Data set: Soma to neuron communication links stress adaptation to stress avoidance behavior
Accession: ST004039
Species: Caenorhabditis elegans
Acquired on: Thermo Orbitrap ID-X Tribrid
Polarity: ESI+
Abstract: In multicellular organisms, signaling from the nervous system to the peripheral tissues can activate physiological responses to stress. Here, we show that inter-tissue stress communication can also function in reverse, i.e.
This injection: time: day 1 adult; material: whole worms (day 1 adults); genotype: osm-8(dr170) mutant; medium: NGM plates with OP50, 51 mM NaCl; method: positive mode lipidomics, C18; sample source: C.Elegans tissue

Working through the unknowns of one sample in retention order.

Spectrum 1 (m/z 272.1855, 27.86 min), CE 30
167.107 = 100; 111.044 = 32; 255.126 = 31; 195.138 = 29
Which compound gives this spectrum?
C14H26NO4+; most likely C14H22O4 as [M+NH4]+. No structure assigned. The spectrum may be mixed.
Annotated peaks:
  111.044 C6H7O2+
  167.107 C10H15O2+
  195.138 C12H19O2+

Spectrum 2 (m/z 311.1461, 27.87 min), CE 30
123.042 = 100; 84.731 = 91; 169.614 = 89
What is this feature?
Best ion formula, uncertain: C14H24NaO6+. Another ion of the same compound would help confirm this. Much of the strong signal is not assigned to this ion. The spectrum may be mixed.

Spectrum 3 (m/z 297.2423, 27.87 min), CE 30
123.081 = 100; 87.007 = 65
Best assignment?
Best ion formula, uncertain: C18H33O3+. A better scan would help confirm this. The spectrum may be mixed.
Annotated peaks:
  87.007 C3H3O3+
  123.081 C8H11O+

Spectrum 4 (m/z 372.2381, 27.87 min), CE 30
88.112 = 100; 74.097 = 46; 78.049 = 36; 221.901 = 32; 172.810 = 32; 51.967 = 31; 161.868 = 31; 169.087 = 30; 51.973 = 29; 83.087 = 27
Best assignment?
Best ion formula, uncertain: C19H34NO6+. A better scan would help confirm this. The spectrum may be mixed.

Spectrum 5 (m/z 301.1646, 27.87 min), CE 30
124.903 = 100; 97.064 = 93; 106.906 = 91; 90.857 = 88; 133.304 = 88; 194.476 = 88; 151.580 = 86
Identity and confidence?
Best ion formula, uncertain: C15H25O6+. Another ion of the same compound would help confirm this. Much of the strong signal is not assigned to this ion.

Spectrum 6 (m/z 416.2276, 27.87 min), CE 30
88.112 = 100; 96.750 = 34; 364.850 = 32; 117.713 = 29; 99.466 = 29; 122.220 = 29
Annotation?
Best ion formula, uncertain: C20H34NO8+. Another ion of the same compound would help confirm this. Much of the strong signal is not assigned to this ion. The spectrum may be mixed.

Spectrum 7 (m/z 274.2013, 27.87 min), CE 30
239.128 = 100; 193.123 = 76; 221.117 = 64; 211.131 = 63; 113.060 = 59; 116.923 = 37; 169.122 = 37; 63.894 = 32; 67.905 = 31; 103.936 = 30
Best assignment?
Best ion formula, uncertain: C14H28NO4+. A better scan would help confirm this. The spectrum may be mixed.

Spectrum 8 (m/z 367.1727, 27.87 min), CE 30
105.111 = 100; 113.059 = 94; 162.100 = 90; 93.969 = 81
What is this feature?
Ion formula C17H28NaO7+; adduct and structure open. Another ion of the same compound would help confirm this. The spectrum may be mixed.
